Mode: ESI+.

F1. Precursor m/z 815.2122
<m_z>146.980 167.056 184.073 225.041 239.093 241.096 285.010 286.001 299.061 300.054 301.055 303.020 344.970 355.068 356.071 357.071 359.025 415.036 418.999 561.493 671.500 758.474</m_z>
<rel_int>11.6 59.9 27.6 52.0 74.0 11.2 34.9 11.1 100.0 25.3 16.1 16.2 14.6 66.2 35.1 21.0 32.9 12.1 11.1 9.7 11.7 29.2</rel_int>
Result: Likely siloxane background ion. (p = 0.95). Observed at 9.4 min.

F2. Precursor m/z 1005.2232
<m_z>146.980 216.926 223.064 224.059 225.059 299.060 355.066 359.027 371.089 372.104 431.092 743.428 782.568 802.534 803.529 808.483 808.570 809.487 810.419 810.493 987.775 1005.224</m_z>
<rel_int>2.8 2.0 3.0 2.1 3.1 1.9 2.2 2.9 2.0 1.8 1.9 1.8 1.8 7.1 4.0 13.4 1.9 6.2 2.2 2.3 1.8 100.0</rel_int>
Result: Likely siloxane background ion. This scan alone may not settle the call. (p = 0.92). Observed at 9.5 min.

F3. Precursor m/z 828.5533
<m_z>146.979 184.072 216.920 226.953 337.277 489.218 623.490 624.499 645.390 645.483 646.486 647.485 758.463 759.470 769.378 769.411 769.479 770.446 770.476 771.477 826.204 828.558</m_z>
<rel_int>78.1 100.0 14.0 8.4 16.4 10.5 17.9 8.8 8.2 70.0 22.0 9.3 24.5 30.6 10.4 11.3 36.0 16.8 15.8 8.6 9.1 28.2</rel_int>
<assignment>"" "" "" "" "" "" "" "" "" "" "" "" "C41H70NNaO8P+ (C5H10 lost)" "" "" "" "C43H71NaO8P+ (C3H9N lost)" "" "C42H70NNaO8P+ (C4H10 lost)" "" "" "precursor"</assignment>
Result: Tentative composition C46H80NNaO8P+. (p = 0.56). Observed at 9.6 min.

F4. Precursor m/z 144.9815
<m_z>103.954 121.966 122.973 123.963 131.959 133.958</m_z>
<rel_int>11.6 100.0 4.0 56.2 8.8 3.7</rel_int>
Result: Likely inorganic or metal-containing ion. (p = 0.80). Observed at 9.6 min.

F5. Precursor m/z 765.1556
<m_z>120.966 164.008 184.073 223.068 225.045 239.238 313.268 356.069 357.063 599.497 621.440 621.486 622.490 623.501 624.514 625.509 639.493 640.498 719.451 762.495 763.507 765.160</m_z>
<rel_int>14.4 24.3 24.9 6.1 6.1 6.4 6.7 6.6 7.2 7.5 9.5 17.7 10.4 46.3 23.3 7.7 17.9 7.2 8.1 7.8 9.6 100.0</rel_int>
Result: Likely siloxane background ion. This scan alone may not settle the call. (p = 0.90). Observed at 9.7 min.

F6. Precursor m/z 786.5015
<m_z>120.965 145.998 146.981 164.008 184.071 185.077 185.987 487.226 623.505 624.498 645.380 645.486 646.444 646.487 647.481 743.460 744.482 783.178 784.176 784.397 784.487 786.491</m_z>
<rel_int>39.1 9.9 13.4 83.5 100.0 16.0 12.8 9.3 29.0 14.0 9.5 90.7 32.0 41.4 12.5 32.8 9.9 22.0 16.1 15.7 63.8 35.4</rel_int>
<assignment>"" "C2H6NNaO3P+" "C2H5NaO4P+" "C2H8NNaO4P+" "" "" "" "" "C41H67O4+" "" "" "" "" "" "" "C41H69NaO8P+ (C2H5N lost)" "" "" "" "" "" ""</assignment>
Result: Tentative composition C43H74NNaO8P+. (p = 0.59). Observed at 9.7 min.

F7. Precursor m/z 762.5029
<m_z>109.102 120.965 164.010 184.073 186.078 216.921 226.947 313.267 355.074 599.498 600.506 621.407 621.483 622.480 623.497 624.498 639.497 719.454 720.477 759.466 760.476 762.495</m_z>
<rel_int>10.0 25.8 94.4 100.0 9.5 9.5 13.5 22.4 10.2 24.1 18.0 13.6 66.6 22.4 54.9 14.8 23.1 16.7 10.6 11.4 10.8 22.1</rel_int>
<assignment>"" "" "" "" "" "" "" "" "" "" "" "C39H58O4P+" "C39H66NaO4+" "" "" "" "" "C39H69NaO8P+ (C2H5N lost)" "" "" "" "precursor"</assignment>
Result: Tentative composition C41H74NNaO8P+. Class: Glycerophospholipids. This scan alone may not settle the call. (p = 0.90). Observed at 9.7 min.

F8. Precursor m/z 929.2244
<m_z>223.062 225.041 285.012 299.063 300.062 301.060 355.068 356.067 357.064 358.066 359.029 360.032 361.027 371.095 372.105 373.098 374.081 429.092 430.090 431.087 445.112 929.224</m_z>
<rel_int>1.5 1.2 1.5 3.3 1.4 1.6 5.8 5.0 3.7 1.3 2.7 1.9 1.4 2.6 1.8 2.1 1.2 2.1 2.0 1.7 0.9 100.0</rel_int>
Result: Likely siloxane background ion. (p = 0.95). Observed at 9.8 min.

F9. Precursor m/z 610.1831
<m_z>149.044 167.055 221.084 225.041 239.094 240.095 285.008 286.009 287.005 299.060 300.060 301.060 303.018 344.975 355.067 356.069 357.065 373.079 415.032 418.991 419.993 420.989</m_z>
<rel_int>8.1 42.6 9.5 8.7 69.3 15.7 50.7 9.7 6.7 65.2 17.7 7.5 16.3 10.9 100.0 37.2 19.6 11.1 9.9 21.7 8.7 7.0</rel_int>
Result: Likely siloxane background ion. (p = 0.95). Observed at 9.8 min.

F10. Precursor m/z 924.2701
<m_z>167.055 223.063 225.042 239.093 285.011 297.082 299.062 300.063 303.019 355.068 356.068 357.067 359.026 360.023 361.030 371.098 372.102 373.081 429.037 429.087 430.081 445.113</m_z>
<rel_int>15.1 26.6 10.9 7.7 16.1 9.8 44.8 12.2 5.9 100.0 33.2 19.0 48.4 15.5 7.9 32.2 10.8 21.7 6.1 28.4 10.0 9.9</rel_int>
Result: Likely siloxane background ion. (p = 0.95). Observed at 9.8 min.

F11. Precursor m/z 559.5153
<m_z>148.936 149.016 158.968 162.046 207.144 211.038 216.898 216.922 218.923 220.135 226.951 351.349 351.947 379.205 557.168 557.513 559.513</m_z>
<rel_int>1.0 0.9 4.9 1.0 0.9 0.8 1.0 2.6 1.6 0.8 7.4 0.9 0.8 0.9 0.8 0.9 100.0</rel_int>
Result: Likely inorganic or metal-containing ion. (p = 0.80). Observed at 9.8 min.

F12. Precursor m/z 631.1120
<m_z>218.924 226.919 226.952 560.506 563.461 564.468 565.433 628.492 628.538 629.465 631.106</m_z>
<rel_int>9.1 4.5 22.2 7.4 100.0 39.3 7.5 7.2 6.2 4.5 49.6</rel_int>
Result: Likely inorganic or metal-containing ion. This scan alone may not settle the call. (p = 0.77). Observed at 9.8 min.

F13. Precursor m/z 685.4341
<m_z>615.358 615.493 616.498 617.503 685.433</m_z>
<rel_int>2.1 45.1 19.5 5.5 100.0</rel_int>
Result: Composition C42H63NaO4P+; not identified further. This ion alone may not settle the call. Observed at 9.9 min.

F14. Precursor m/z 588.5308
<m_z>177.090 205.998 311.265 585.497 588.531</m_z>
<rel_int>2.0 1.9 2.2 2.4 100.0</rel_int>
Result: Tentative composition C38H70NO3+. This scan alone may not settle the call. Observed at 10.0 min.

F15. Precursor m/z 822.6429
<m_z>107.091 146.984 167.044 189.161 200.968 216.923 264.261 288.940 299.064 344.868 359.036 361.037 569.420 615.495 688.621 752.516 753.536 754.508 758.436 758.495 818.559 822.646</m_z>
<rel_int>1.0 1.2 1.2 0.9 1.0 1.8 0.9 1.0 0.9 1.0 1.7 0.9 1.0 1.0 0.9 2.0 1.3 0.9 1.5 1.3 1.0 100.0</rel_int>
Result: Tentative composition C46H89NNaO9+. This scan alone may not settle the call. Observed at 10.1 min.

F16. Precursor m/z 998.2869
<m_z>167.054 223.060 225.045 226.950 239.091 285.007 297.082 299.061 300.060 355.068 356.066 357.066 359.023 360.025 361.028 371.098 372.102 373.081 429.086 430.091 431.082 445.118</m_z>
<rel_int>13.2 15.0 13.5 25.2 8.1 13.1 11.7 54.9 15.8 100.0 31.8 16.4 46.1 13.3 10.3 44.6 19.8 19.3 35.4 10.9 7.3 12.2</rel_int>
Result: Likely siloxane background ion. (p = 0.95). Observed at 10.3 min.

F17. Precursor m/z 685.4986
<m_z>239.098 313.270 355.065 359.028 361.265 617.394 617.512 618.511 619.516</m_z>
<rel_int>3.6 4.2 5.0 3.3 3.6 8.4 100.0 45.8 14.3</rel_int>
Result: Likely inorganic or metal-containing ion. This scan alone may not settle the call. (p = 0.69). Observed at 10.5 min.

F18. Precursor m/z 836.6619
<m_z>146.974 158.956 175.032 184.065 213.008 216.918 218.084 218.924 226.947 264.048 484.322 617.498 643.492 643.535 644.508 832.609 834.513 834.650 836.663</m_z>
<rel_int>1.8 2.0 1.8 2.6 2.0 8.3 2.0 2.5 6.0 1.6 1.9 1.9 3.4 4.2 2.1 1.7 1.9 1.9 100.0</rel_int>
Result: Tentative composition C47H91NNaO9+. This ion alone may not settle the call. Observed at 10.5 min.

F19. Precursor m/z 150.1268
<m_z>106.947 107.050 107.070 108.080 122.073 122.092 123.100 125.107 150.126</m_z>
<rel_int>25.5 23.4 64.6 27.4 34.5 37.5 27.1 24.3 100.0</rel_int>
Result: Tentative composition C10H16N+. Much of the strong signal is not assigned to this ion. Observed at 10.5 min.

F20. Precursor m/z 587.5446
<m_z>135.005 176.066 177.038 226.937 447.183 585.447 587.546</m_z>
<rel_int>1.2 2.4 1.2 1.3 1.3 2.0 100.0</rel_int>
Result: Likely inorganic or metal-containing ion. This scan alone may not settle the call. (p = 0.78). Observed at 10.6 min.

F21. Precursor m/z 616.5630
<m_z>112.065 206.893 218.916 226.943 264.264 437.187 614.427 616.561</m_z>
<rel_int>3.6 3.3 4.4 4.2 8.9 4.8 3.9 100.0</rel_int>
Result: Tentative composition C40H74NO3+. This scan alone may not settle the call. Observed at 10.6 min.

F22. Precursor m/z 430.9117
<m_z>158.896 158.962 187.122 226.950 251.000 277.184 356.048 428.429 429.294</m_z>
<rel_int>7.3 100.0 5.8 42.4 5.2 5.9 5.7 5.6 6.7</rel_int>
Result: Likely inorganic or metal-containing ion. (p = 0.80). Observed at 10.6 min.

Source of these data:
Source given for the study: animalia
Acquired on: maXis
Preparation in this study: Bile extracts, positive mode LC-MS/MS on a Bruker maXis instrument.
Method: positive mode LC-MS/MS, maXis
Material: bile
Data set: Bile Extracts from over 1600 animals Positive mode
Tags: Bile Acids, Animals, Bile Salts
MassIVE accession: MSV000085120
